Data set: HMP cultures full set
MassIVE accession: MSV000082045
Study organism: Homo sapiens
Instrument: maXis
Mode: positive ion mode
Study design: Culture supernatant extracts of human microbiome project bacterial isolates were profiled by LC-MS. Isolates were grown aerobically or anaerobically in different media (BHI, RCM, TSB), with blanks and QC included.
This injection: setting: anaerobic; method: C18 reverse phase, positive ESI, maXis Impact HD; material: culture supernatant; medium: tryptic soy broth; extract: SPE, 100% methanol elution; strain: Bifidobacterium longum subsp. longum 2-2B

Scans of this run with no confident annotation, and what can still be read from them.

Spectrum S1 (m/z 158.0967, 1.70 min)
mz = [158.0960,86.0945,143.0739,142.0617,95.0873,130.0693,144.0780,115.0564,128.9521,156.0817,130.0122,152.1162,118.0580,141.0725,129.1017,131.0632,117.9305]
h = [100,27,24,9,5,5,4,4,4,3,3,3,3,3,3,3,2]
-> Composition C11H12N+; not identified further. This scan alone may not settle the call.

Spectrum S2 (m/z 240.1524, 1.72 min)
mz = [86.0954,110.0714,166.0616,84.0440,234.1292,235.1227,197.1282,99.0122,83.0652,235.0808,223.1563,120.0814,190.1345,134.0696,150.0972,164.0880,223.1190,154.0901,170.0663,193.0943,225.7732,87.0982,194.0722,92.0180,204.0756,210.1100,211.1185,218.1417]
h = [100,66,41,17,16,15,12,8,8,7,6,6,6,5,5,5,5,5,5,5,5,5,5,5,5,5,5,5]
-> Small ions: 120.0814 C8H10N+, 86.0954 C5H12N+. Often a marker: 86.0954 (leucine or isoleucine immonium); isomers are possible.

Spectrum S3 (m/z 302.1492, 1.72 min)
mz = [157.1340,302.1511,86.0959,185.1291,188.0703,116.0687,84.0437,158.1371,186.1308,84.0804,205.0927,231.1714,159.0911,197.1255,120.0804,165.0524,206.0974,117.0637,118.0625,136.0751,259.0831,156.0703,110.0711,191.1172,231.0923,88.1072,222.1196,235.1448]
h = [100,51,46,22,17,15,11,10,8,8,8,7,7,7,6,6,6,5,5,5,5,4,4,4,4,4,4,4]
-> C16H20N3O3+; most likely C16H19N3O3 as [M+H]+. No structure assigned.

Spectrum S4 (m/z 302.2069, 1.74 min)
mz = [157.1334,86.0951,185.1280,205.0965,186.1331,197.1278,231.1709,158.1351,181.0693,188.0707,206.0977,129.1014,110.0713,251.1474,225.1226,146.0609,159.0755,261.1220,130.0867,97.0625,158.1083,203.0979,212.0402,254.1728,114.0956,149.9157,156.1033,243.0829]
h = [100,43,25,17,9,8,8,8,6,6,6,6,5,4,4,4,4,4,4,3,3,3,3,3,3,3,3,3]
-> C14H28N3O4+; most likely C14H27N3O4 as [M+H]+. No structure assigned.
Peak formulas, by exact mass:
- 231.1709: C11H23N2O3+ loss of C3H5NO
- 225.1226: C11H17N2O3+ loss of C3H11NO
- 197.1278: C10H17N2O2+
- 185.1280: C9H17N2O2+
- 157.1334: C8H17N2O+
- 129.1014: C6H13N2O+
- 110.0713: C5H8N3+
- 86.0951: C5H12N+
Ranked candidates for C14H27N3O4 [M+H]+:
- 0.20 Ala-Ile-Val, CCC(C)C(NC(=O)C(C)N)C(=O)NC(C(=O)O)C(C)C
- 0.10 Leu-Ala-Val, CC(C)CC(N)C(=O)NC(C)C(=O)NC(C(=O)O)C(C)C
- 0.08 Ala-Leu-Val, CC(C)CC(NC(=O)C(C)N)C(=O)NC(C(=O)O)C(C)C
- 0.07 Ile-Ala-Val, CCC(C)C(N)C(=O)NC(C)C(=O)NC(C(=O)O)C(C)C
- 0.55 none of these

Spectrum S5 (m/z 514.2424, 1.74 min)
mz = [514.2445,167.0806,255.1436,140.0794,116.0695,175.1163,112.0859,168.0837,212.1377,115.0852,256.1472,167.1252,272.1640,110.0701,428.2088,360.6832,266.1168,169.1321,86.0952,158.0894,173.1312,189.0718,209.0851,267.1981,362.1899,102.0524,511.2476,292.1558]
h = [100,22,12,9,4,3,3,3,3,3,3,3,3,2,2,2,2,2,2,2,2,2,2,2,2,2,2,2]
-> C21H36N7O6S+; most likely C21H35N7O6S as [M+H]+. No structure assigned. This scan alone may not settle the call.
Peak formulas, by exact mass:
- 514.2445: precursor
- 428.2088: C17H30N7O4S+ loss of C4H6O2
- 255.1436: C11H19N4O3+
- 212.1377: C10H18N3O2+
- 173.1312: C13H17+
- 169.1321: C9H17N2O+
- 167.0806: C8H11N2O2+
- 116.0695: C5H10NO2+
- 112.0859: C5H10N3+
- 110.0701: C5H8N3+
- 86.0952: C5H12N+

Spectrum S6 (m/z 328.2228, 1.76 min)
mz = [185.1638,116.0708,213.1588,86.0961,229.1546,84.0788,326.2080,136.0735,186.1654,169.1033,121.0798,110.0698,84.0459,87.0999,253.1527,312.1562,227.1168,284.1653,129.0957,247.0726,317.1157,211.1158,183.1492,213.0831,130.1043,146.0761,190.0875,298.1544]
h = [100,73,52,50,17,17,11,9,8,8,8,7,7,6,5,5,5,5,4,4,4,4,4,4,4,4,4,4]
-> Tentatively Leu-Val-Pro, CC(C)CC(N)C(=O)NC(C(=O)N1CCCC1C(=O)O)C(C)C or a related isomer (C16H29N3O4, [M+H]+).
Peak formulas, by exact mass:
- 253.1527: C13H21N2O3+ loss of C3H9NO
- 229.1546: C11H21N2O3+ loss of C5H9NO
- 213.1588: C11H21N2O2+
- 185.1638: C10H21N2O+
- 116.0708: C5H10NO2+
- 110.0698: C5H8N3+
- 86.0961: C5H12N+
Ranked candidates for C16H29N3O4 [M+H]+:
- 0.10 Ile-Val-Pro, CCC(C)C(N)C(=O)NC(C(=O)N1CCCC1C(=O)O)C(C)C
- 0.08 Val-Ile-Pro, CCC(C)C(NC(=O)C(N)C(C)C)C(=O)N1CCCC1C(=O)O
- 0.06 Leu-Val-Pro, CC(C)CC(N)C(=O)NC(C(=O)N1CCCC1C(=O)O)C(C)C
- 0.04 Val-Leu-Pro, CC(C)CC(NC(=O)C(N)C(C)C)C(=O)N1CCCC1C(=O)O
- 0.72 none of these

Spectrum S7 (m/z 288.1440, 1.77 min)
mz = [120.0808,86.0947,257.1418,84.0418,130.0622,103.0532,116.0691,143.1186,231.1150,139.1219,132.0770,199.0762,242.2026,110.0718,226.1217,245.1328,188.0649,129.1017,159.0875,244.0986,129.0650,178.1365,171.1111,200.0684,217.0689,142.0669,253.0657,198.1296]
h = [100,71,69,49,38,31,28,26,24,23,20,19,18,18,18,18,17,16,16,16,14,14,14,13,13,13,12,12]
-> Small ions: 143.1186 C7H15N2O+, 120.0808 C8H10N+, 116.0691 C5H10NO2+. Often a marker: 120.0808 (phenylalanine immonium); isomers are possible.

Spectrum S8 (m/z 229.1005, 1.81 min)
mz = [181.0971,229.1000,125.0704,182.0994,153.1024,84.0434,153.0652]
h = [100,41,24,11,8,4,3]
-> Tentatively cyclo(methionylpropyl), CSCCC1NC(=O)C2CCCN2C1=O or a related isomer (C10H16N2O2S, [M+H]+).
Peak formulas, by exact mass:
- 229.1000: precursor
- 181.0971: C9H13N2O2+ loss of CH4S
- 153.1024: C8H13N2O+ loss of C2H4OS
- 125.0704: C6H9N2O+
- 84.0434: C4H6NO+
Ranked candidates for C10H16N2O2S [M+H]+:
- 0.60 cyclo(methionylpropyl), CSCCC1NC(=O)C2CCCN2C1=O
- 0.40 none of these

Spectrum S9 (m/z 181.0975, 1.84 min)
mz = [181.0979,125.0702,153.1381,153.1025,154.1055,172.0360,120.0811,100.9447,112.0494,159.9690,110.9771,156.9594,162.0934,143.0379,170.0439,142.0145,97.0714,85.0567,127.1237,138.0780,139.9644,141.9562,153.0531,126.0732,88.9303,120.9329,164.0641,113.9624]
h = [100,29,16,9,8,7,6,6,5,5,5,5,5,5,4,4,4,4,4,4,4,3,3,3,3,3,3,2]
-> Best ion formula, uncertain: C9H13N2O2+. Possibly formed in the source.

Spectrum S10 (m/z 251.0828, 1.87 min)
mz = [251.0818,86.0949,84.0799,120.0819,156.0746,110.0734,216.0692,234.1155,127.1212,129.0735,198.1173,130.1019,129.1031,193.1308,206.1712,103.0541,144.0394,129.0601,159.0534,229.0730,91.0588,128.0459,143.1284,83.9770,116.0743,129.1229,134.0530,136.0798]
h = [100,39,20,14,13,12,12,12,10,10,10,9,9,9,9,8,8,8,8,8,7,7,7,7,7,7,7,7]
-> Best ion formula, uncertain: C10H16N2NaO2S+. Another ion of the same compound would help confirm this.

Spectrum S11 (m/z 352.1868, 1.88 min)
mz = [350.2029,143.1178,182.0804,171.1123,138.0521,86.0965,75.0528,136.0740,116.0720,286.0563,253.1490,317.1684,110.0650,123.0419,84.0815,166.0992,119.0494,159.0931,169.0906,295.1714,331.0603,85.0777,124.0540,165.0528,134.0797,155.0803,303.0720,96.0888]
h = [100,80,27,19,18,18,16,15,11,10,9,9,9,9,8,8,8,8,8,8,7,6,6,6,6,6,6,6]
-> C17H26N3O5+; most likely C17H25N3O5 as [M+H]+. No structure assigned. This scan alone may not settle the call.
Peak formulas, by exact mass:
- 182.0804: C9H12NO3+
- 171.1123: C8H15N2O2+
- 155.0803: C7H11N2O2+
- 143.1178: C7H15N2O+
- 134.0797: C5H12NO3+
- 119.0494: C8H7O+
- 86.0965: C5H12N+
- 84.0815: C5H10N+
Ranked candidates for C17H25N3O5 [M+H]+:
- 0.19 Gly-Leu-Tyr, CC(C)CC(NC(=O)CN)C(=O)NC(Cc1ccc(O)cc1)C(=O)O
- 0.11 Gly-Ile-Tyr, CCC(C)C(NC(=O)CN)C(=O)NC(Cc1ccc(O)cc1)C(=O)O
- 0.10 Val-Ala-Tyr, CC(NC(=O)C(N)C(C)C)C(=O)NC(Cc1ccc(O)cc1)C(=O)O
- 0.60 none of these

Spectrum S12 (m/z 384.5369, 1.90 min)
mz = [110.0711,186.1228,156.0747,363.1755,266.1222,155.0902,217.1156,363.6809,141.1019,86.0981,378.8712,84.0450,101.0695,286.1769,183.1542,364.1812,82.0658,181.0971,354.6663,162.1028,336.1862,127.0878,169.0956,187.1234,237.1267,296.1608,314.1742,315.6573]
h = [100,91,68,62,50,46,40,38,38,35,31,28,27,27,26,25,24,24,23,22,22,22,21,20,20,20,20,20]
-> Small ions: 101.0695 C4H9N2O+, 84.0450 C4H6NO+, 82.0658 C5H8N+. Often a marker: 84.0450 (glutamate or glutamine fragment); isomers are possible.

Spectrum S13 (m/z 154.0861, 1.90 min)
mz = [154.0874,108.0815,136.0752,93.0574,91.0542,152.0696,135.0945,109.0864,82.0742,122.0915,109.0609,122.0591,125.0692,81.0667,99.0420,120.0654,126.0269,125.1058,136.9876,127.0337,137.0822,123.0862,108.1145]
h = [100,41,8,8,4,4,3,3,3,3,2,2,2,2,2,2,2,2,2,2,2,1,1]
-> Precursor loses H2O to 136.0752, CH2O2 to 108.0815. Ranked ion formulas (unconfirmed): C8H12NO2+ (score 0.93, explains 49%). Top candidate: [M+H]+ of C8H11NO2. If C8H12NO2+: peaks explained: 136.0752 C8H10NO+, 122.0591 C7H8NO+, 108.0815 C7H10N+, 91.0542 C7H7+.

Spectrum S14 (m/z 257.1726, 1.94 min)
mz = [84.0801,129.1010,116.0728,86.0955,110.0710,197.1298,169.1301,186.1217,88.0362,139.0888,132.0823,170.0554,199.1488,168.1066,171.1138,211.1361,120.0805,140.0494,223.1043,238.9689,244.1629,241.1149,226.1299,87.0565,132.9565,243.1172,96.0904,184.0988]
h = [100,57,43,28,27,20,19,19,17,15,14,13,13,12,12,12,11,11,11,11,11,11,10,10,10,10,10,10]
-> Precursor loses CH5N to 226.1299. Small ions: 120.0805 C8H10N+, 86.0955 C5H12N+, 84.0801 C5H10N+. Often a marker: 86.0955 (leucine or isoleucine immonium), 84.0801 (lysine or pipecolate immonium); isomers are possible.

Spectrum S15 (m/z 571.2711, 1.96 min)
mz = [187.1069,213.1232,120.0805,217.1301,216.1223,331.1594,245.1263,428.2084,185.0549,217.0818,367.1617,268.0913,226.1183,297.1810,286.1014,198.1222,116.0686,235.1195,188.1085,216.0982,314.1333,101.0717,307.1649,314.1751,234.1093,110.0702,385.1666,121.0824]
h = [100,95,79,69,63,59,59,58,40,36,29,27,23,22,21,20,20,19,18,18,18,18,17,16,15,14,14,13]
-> Best ion formula, uncertain: C24H39N6O10+.
Peak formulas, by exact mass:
- 385.1666: C11H25N6O9+
- 314.1751: C19H24NO3+
- 314.1333: C13H20N3O6+
- 286.1014: C11H16N3O6+
- 268.0913: C11H14N3O5+
- 226.1183: C10H16N3O3+
- 216.0982: C8H14N3O4+
- 213.1232: C10H17N2O3+
- 198.1222: C9H16N3O2+
- 187.1069: C8H15N2O3+
- 185.0549: C7H9N2O4+
- 120.0805: C8H10N+
- 110.0702: C5H8N3+
- 101.0717: C4H9N2O+

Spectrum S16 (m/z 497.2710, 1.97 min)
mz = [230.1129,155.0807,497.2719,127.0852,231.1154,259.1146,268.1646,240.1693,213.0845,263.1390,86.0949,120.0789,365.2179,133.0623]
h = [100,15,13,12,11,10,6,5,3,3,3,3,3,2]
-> Tentatively CCC(C)C(NC(=O)C1CCCN1C(=O)CN)C(=O)N1CCCC1C(=O)NC(CC(N)=O)C(=O)O or a related isomer (C22H36N6O7, [M+H]+).
Peak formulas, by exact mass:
- 497.2719: precursor
- 268.1646: C13H22N3O3+
- 259.1146: C8H15N6O4+
- 240.1693: C12H22N3O2+
- 230.1129: C9H16N3O4+
- 155.0807: C7H11N2O2+
- 127.0852: C6H11N2O+
Ranked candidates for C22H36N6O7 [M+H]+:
- 0.30 CCC(C)C(NC(=O)C1CCCN1C(=O)CN)C(=O)N1CCCC1C(=O)NC(CC(N)=O)C(=O)O
- 0.10 CC(C)CC(NC(=O)C1CCCN1C(=O)CN)C(=O)N1CCCC1C(=O)NC(CC(N)=O)C(=O)O (in silico)
- 0.60 none of these

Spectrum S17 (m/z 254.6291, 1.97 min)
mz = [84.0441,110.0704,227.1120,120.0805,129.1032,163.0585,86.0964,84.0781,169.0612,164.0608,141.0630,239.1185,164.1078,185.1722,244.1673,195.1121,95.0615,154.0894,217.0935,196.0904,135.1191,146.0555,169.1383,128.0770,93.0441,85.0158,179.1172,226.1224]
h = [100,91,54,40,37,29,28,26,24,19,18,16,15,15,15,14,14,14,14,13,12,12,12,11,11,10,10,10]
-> No annotation.

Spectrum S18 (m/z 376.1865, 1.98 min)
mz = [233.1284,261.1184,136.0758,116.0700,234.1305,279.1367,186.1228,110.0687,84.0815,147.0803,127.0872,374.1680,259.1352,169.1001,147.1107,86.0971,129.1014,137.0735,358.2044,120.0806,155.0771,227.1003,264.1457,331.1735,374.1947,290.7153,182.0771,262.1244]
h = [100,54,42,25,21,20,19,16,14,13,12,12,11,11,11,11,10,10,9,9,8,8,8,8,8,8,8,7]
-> Best ion formula, uncertain: C19H26N3O5+.
Peak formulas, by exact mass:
- 279.1367: C17H17N3O+•
- 233.1284: C13H17N2O2+
- 227.1003: C10H15N2O4+
- 186.1228: C8H16N3O2+
- 182.0771: C4H12N3O5+
- 169.1001: C13H13+
- 147.0803: C10H11O+
- 136.0758: C8H10NO+
- 129.1014: C6H13N2O+
- 127.0872: C6H11N2O+
- 120.0806: C8H10N+
- 116.0700: C5H10NO2+
- 86.0971: C5H12N+
- 84.0815: C5H10N+
Ranked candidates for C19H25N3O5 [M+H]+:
- 0.20 Pro-Tyr-Pro, O=C(NC(Cc1ccc(O)cc1)C(=O)N1CCCC1C(=O)O)C1CCCN1
- 0.04 O=C(NC(Cc1cccc(O)c1)C(=O)N1CCCC1C(=O)O)C1CCCN1 (in silico)
- 0.04 O=C(NC(Cc1ccccc1O)C(=O)N1CCCC1C(=O)O)C1CCCN1 (in silico)
- 0.72 none of these

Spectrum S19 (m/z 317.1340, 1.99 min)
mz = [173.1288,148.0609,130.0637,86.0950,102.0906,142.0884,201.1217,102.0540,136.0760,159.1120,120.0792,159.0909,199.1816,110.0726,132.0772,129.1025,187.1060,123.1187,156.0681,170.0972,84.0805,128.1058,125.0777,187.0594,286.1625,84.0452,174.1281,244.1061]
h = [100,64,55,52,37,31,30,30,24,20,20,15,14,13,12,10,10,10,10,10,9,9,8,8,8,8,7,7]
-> C13H21N2O7+; most likely C13H20N2O7 as [M+H]+. No structure assigned. This scan alone may not settle the call.
Peak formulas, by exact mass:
- 201.1217: C9H17N2O3+
- 187.1060: C8H15N2O3+
- 187.0594: C8H11O5+
- 174.1281: C12H16N+
- 173.1288: C8H17N2O2+
- 170.0972: C12H12N+
- 159.1120: C7H15N2O2+
- 159.0909: C10H11N2+
- 156.0681: C10H8N2+•
- 148.0609: C5H10NO4+
- 136.0760: C8H10NO+
- 130.0637: C9H8N+
- 129.1025: C6H13N2O+
- 128.1058: C7H14NO+
- 120.0792: C8H10N+
- 102.0906: C5H12NO+
- 102.0540: C4H8NO2+
- 86.0950: C5H12N+
- 84.0805: C5H10N+
- 84.0452: C4H6NO+
